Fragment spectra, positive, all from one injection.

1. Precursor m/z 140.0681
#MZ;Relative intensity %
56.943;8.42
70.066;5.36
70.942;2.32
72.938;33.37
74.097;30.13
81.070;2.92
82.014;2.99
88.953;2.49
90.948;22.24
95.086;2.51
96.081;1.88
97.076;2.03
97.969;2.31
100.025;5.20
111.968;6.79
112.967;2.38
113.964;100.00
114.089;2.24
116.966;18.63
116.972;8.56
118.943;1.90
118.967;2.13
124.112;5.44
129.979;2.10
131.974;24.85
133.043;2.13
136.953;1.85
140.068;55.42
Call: By mass alone: 70.066 C4H8N+. It comes off at 113 s.

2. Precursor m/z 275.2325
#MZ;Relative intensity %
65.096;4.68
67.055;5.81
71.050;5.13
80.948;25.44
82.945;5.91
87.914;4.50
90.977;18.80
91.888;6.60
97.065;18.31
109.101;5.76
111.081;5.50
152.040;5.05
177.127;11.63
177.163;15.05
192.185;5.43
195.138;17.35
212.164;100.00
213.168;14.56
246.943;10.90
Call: By mass alone: 67.055 C5H7+. Formula candidates: C14H31N2O3+ 0.26. It comes off at 163 s.

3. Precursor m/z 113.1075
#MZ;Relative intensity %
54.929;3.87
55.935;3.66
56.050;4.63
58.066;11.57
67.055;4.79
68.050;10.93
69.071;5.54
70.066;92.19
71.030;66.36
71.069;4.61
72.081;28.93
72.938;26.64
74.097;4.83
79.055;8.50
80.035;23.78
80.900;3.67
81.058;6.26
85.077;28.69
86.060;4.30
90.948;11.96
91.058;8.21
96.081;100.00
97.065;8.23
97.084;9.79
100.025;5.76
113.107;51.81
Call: Ion C6H13N2+, likely [M+H]+ of C6H12N2; structure open. It comes off at 169 s.
Assigned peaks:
  56.050 C3H6N+ (C3H7N lost)
  58.066 C3H8N+ (C3H5N lost)
  67.055 C5H7+ (CH6N2 lost)
  68.050 C4H6N+ (C2H7N lost)
  69.071 C5H9+ (CH4N2 lost)
  70.066 C4H8N+ (C2H5N lost)
  72.081 C4H10N+ (C2H3N lost)
  74.097 C4H12N+ (C2HN lost)
  85.077 C4H9N2+ (C2H4 lost)
  96.081 C6H10N+ (NH3 lost)
  113.107 precursor

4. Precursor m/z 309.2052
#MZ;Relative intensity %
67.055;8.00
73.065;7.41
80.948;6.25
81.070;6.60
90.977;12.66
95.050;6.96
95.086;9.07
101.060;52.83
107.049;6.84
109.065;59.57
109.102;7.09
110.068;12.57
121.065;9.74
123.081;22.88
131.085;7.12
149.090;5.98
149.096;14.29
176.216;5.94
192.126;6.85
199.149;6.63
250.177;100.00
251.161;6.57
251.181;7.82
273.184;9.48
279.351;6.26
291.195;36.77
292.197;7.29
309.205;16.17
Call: Ion formula probably C18H29O4+. It comes off at 198 s.
Assigned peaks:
  67.055 C5H7+
  73.065 C4H9O+
  81.070 C6H9+
  95.050 C6H7O+
  95.086 C7H11+
  101.060 C5H9O2+
  107.049 C7H7O+
  109.065 C7H9O+
  109.102 C8H13+
  121.065 C8H9O+ (C10H20O3 lost)
  123.081 C8H11O+ (C10H18O3 lost)
  131.085 C10H11+ (C8H18O4 lost)
  149.096 C10H13O+ (C8H16O3 lost)
  199.149 C15H19+ (C3H10O4 lost)
  291.195 C18H27O3+ (H2O lost)
  309.205 precursor

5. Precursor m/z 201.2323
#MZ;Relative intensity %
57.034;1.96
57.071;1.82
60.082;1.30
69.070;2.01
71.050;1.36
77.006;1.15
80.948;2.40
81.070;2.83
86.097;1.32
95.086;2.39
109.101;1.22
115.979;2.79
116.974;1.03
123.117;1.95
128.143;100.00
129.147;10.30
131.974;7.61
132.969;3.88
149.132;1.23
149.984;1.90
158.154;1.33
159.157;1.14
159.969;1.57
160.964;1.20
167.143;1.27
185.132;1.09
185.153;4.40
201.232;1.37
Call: Ion C12H29N2+, likely [M+H]+ of C12H28N2; structure open. Likely class: Organonitrogen compounds. It comes off at 227 s.
Structure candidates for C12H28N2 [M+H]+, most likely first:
  N,N,N',N'-tetraethylbutane-1,4-diamine, CCN(CC)CCCCN(CC)CC 10%
  something else 90%
Assigned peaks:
  128.143 C8H18N+ (C4H11N lost)
  201.232 precursor

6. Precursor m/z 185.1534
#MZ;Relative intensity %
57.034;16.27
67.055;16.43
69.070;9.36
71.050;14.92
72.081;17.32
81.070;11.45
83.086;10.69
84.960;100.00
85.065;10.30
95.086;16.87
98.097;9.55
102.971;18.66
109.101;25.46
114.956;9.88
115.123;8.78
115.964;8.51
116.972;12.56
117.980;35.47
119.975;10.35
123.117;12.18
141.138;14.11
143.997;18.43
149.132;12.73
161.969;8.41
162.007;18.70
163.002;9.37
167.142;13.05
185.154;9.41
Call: Ion C11H21O2+, likely [M+H]+ of C11H20O2; structure open. Much of the strong signal is not assigned to this ion. It comes off at 230 s.

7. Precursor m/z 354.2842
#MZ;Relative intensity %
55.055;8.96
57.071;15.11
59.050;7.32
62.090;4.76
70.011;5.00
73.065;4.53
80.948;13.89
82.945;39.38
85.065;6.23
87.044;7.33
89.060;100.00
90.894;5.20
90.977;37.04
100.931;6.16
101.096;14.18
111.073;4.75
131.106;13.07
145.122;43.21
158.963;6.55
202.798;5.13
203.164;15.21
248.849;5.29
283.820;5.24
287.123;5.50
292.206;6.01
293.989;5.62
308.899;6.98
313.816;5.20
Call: Ion formula probably C17H40NO6+. It comes off at 241 s.
Structure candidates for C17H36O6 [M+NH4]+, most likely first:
  CCCCOCCOCCOCOCCOCCOCCCC 14%
  2-[2-[2-[2-(2-heptoxyethoxy)ethoxy]ethoxy]ethoxy]ethanol, CCCCCCCOCCOCCOCCOCCOCCO 7%
  something else 79%
Assigned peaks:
  55.055 C4H7+
  57.071 C4H9+
  59.050 C3H7O+
  73.065 C4H9O+
  85.065 C5H9O+
  87.044 C4H7O2+
  89.060 C4H9O2+
  101.096 C6H13O+
  131.106 C7H15O2+
  145.122 C8H17O2+

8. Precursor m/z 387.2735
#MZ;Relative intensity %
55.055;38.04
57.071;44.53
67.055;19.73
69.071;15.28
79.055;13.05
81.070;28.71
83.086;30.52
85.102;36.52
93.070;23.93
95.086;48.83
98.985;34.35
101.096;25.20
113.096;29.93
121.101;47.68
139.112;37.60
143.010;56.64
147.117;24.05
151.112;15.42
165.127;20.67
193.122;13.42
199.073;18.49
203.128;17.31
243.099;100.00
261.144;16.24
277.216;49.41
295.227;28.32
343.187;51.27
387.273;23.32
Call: Composition C21H39O6+; not identified further. It comes off at 245 s.
Assigned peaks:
  55.055 C4H7+
  57.071 C4H9+
  67.055 C5H7+
  69.071 C5H9+
  79.055 C6H7+
  81.070 C6H9+
  83.086 C6H11+
  85.102 C6H13+
  93.070 C7H9+
  95.086 C7H11+
  101.096 C6H13O+
  113.096 C7H13O+
  121.101 C9H13+
  139.112 C9H15O+
  147.117 C11H15+
  151.112 C10H15O+
  165.127 C11H17O+
  193.122 C12H17O2+ (C9H22O4 lost)
  203.128 C10H19O4+ (C11H20O2 lost)
  277.216 C18H29O2+ (C3H10O4 lost)
  295.227 C18H31O3+ (C3H8O3 lost)
  387.273 precursor

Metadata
Mass spectrometer: Q Exactive
Run type: blank
Dataset: U19 ADNI Go Baseline Metabolomic Samples
